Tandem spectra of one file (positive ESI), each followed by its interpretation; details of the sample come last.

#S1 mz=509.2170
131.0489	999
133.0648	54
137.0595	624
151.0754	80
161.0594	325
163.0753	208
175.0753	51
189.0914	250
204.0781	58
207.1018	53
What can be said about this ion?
Tentative composition C29H33O8+. Confidence 0.51. Retention time: 9.4 min.
Peak assignments: 131.0489 = C9H7O+; 133.0648 = C9H9O+; 137.0595 = C8H9O2+; 151.0754 = C9H11O2+; 161.0594 = C10H9O2+; 163.0753 = C10H11O2+; 175.0753 = C11H11O2+; 189.0914 = C12H13O2+; 207.1018 = C12H15O3+

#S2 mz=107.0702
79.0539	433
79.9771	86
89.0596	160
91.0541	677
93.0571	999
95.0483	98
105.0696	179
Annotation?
The ion is C4H11O3+. This scan alone may not settle the call. Some main peaks are unassigned, so the spectrum may be mixed. Retention time: 9.4 min.

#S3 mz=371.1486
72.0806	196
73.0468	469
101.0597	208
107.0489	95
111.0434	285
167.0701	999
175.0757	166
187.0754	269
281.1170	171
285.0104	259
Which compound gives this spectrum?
Tentative composition C21H23O6+. Confidence 0.81. Retention time: 9.5 min.
Peak assignments: 101.0597 = C5H9O2+; 107.0489 = C7H7O+; 111.0434 = C6H7O2+; 167.0701 = C9H11O3+; 175.0757 = C11H11O2+; 187.0754 = C12H11O2+; 281.1170 = C18H17O3+ (C3H6O3 lost)

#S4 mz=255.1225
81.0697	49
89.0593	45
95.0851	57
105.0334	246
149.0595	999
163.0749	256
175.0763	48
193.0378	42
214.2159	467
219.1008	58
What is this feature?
Tentative composition C13H19O5+. Confidence 0.60. Retention time: 9.5 min.
Chance of each structure for C13H18O5 [M+H]+: 0.44 2-[2-(2-hydroxyethoxy)ethoxy]ethyl benzoate, O=C(OCCOCCOCCO)c1ccccc1; 0.56 not listed
Peak assignments: 81.0697 = C6H9+; 89.0593 = C4H9O2+; 95.0851 = C7H11+; 105.0334 = C7H5O+; 149.0595 = C9H9O2+; 163.0749 = C10H11O2+ (C3H8O3 lost); 219.1008 = C13H15O3+ (2 H2O lost)

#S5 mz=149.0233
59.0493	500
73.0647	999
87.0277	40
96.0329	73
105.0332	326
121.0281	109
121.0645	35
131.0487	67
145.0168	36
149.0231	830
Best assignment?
Tentative composition C8H5O3+. This scan alone may not settle the call. Retention time: 9.5 min.

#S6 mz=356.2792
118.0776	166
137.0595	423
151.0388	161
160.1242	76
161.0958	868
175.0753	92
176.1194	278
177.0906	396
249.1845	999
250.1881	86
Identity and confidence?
Tentative composition C20H38NO4+. Confidence 0.78. Retention time: 9.5 min.
Peak assignments: 118.0776 = C9H10+•; 137.0595 = C8H9O2+; 151.0388 = C8H7O3+; 161.0958 = C11H13O+; 175.0753 = C11H11O2+; 176.1194 = C12H16O+•; 177.0906 = C11H13O2+

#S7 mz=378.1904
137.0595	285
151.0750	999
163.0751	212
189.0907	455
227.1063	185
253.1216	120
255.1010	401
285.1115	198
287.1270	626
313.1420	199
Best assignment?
Tentatively Dihydrodehydrodiconiferyl alcohol, COc1cc(C2Oc3c(OC)cc(CCCO)cc3C2CO)ccc1O or a related isomer (C20H24O6, [M+NH4]+). Confidence 0.63. Retention time: 9.5 min.
Chance of each structure for C20H24O6 [M+NH4]+: 0.36 Dihydrodehydrodiconiferyl alcohol, COc1cc(C2Oc3c(OC)cc(CCCO)cc3C2CO)ccc1O; 0.06 COc1cc(C2Oc3c(OC)cc(C(O)C(C)O)cc3C2C)ccc1O; 0.58 not listed
Peak assignments: 137.0595 = C8H9O2+; 151.0750 = C9H11O2+; 163.0751 = C10H11O2+; 189.0907 = C12H13O2+; 227.1063 = C15H15O2+; 253.1216 = C17H17O2+; 285.1115 = C17H17O4+ (C3H11NO2 lost); 287.1270 = C17H19O4+ (C3H9NO2 lost); 313.1420 = C19H21O4+ (CH7NO2 lost)

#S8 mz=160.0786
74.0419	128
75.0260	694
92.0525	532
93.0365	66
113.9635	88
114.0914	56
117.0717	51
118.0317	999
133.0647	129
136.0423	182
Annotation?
Tentative composition C7H14NOS+. Confidence 0.57. Retention time: 9.5 min.
Peak assignments: 75.0260 = C3H7S+ (C4H7NO lost); 92.0525 = C3H10NS+ (C4H4O lost); 93.0365 = C3H9OS+ (C4H5N lost); 114.0914 = C6H12NO+ (CH2S lost); 118.0317 = C4H8NOS+ (C3H6 lost)

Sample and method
Organisms in the study include: Bacteria, Fungi
Instrument: Q Exactive Plus
Sample metadata: extract: 50% methanol soak; method: reverse phase LC-MS/MS, Q Exactive Plus; material: wood shavings extract
Title: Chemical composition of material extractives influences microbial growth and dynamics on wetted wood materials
